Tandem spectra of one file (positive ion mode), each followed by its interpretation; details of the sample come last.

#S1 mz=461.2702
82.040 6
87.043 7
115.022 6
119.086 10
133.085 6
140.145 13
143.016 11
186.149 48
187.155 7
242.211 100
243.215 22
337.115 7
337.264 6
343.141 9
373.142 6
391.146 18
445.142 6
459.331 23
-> Low-mass fragments fit 119.086 C9H11+, 82.040 C3H4N3+. tR 2403 s.

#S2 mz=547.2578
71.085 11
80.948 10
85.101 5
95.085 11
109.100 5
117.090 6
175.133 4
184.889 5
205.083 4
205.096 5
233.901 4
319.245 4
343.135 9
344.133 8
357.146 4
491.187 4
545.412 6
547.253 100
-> Low-mass fragments fit 95.085 C7H11+, 85.101 C6H13+, 71.085 C5H11+. tR 2404 s.

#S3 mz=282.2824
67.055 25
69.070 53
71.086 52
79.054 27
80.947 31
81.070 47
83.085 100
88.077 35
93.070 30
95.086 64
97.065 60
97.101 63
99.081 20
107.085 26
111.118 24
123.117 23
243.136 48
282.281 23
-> Likely formula C18H35NO ([M+H]+, ion C18H36NO+). Estimated probability 0.85. tR 2405 s.
Peak assignments: 67.055 C5H7+; 69.070 C5H9+; 71.086 C5H11+; 79.054 C6H7+; 81.070 C6H9+; 83.085 C6H11+; 93.070 C7H9+; 95.086 C7H11+; 97.065 C6H9O+; 97.101 C7H13+; 99.081 C6H11O+; 107.085 C8H11+; 111.118 C8H15+; 123.117 C9H15+; 282.281 C18H36NO+ (precursor)

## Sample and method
MS platform: maXis
Preparation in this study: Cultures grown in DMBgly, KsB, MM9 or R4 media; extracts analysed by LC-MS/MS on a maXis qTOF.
Run type: medium control
Medium: MM9
Project: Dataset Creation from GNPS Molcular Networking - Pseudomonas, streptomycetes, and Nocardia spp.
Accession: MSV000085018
